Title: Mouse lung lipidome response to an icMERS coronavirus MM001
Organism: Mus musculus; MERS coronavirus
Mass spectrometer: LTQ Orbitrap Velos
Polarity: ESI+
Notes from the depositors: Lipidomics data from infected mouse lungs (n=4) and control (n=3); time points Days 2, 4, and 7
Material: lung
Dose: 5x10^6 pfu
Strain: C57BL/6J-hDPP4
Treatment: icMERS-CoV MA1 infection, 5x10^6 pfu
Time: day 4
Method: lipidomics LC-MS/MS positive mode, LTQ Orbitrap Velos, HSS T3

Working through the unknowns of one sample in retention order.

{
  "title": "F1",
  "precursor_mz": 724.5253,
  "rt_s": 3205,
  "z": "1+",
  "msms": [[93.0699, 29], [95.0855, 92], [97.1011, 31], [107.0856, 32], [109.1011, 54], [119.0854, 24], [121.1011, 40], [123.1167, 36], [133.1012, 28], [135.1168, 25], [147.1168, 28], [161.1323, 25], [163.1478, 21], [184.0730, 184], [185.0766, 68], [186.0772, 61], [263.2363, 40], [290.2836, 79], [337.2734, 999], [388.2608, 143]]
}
Tentatively the lipid PE O-36:5 (C41H74NO7P, [M+H]+). (p = 0.54).
Peaks: 337.2734 = C21H37O3+; 290.2836 = C20H36N+; 184.0730 = C5H15NO4P+; 109.1011 = C8H13+; 95.0855 = C7H11+

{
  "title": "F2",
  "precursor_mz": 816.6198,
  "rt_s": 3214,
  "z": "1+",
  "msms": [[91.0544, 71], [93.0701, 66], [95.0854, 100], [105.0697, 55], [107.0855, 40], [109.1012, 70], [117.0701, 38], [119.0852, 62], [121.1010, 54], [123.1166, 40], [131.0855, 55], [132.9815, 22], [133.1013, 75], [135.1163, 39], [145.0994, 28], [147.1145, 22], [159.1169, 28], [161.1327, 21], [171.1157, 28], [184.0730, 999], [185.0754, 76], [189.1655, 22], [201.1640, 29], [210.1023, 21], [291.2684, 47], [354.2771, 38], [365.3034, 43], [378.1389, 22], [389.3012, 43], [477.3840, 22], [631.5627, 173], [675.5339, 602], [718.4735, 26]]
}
By mass alone: 133.1013 C10H13+, 131.0855 C10H11+, 121.1010 C9H13+, 119.0852 C9H11+, 109.1012 C8H13+, 105.0697 C8H9+, 95.0854 C7H11+, 93.0701 C7H9+, 91.0544 C7H7+.

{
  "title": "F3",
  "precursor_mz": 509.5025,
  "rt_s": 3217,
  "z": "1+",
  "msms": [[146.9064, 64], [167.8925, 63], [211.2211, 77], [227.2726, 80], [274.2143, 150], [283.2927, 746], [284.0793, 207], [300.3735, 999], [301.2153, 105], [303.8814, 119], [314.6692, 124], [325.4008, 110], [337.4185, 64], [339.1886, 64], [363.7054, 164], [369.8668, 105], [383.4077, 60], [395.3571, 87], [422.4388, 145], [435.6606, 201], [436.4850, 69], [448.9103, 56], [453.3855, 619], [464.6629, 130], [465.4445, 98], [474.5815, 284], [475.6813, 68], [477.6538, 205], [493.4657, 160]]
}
The ion is C32H65N2O2+. This scan alone may not settle the call.

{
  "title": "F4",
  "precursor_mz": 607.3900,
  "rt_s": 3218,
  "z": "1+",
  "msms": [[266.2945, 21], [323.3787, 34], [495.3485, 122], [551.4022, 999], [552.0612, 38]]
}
Likely formula C38H55O4P ([M+H]+, ion C38H56O4P+). This scan alone may not settle the call. (p = 0.84).
Possible structures for C38H55O4P [M+H]+ (probability): CC(C)(C)c1ccc(OP(=O)(Oc2ccc(C(C)(C)C)cc2C(C)(C)C)Oc2ccc(C(C)(C)C)cc2C(C)(C)C)cc1 (in silico) 0.12; (2-tert-butylphenyl) bis(2,4-ditert-butylphenyl) phosphate, CC(C)(C)c1ccc(OP(=O)(Oc2ccccc2C(C)(C)C)Oc2ccc(C(C)(C)C)cc2C(C)(C)C)c(C(C)(C)C)c1 0.03; not listed 0.85

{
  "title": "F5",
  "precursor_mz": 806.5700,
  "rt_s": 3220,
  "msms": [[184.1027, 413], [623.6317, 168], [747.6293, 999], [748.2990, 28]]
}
Ion formula probably C46H81NO8P+. This scan alone may not settle the call. Much of the strong signal is not assigned to this ion.

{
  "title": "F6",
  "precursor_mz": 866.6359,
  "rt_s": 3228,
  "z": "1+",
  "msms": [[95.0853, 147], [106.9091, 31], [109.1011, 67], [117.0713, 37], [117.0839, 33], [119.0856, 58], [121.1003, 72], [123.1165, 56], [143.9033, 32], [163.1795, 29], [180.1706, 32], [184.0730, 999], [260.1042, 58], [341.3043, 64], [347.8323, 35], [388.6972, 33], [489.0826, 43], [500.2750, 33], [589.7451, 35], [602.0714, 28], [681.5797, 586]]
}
By mass alone: 123.1165 C9H15+, 119.0856 C9H11+, 109.1011 C8H13+, 95.0853 C7H11+.

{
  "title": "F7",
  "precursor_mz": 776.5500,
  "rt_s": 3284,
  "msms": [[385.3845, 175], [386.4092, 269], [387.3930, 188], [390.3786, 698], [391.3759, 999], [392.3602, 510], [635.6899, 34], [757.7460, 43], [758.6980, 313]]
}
Ion formula probably C45H77NO7P+. The selected precursor is its M+2 isotope peak.

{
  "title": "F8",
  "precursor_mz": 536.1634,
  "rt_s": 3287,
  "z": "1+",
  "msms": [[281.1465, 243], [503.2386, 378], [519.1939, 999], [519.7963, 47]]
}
Likely siloxane background ion. This scan alone may not settle the call. (p = 0.93)

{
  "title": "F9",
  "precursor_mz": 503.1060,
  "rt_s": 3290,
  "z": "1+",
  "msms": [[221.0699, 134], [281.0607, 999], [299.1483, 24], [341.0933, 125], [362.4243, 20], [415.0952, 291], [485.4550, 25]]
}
Likely siloxane background ion. This scan alone may not settle the call. (p = 0.93)

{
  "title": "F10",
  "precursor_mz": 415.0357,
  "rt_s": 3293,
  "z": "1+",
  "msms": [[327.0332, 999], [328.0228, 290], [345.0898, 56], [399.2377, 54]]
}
Likely inorganic or metal-containing ion. This scan alone may not settle the call. (p = 0.78)

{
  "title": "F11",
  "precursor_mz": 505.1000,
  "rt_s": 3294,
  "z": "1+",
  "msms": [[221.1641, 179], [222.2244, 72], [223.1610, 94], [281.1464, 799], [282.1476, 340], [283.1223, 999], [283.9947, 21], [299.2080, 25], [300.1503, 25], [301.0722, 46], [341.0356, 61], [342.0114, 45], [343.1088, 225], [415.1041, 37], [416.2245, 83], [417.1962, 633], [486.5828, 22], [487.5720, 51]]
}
Likely siloxane background ion. This scan alone may not settle the call. (p = 0.93)

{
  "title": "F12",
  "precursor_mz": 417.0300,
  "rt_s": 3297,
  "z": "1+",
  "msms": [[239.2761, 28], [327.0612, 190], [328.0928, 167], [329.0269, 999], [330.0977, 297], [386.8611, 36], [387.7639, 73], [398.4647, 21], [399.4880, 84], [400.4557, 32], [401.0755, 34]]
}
Likely inorganic or metal-containing ion. This scan alone may not settle the call. (p = 0.77)

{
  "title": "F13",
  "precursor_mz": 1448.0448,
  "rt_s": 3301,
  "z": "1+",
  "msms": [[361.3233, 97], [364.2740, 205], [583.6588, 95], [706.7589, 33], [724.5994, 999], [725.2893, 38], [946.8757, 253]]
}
Ion formula probably C82H149N2O14P2+. This ion alone may not settle the call. Much of the strong signal is not assigned to this ion.

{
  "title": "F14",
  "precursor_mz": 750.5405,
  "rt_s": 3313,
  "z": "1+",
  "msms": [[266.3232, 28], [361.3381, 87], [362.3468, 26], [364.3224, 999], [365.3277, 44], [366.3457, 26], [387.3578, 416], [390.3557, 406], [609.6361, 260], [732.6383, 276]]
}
The ion is C43H77NO7P+. Class: Glycerophospholipids. This scan alone may not settle the call. (p = 0.95).
Peaks: 390.3557 = C22H48NO4+; 364.3224 = C23H42NO2+

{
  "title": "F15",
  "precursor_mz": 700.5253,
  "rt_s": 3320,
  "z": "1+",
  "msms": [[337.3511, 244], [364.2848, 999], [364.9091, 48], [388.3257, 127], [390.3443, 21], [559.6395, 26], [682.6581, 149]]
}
Likely the lipid PE 34:1 (C39H76NO8P, [M+H-H2O]+). (p = 0.72).
Peaks: 364.2848 = C22H38NO3+

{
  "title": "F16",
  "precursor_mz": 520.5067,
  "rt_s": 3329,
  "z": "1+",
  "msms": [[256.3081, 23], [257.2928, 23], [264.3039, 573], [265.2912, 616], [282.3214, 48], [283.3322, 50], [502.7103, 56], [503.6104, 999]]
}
The ion is C34H66NO2+. This scan alone may not settle the call. Much of the strong signal is not assigned to this ion.
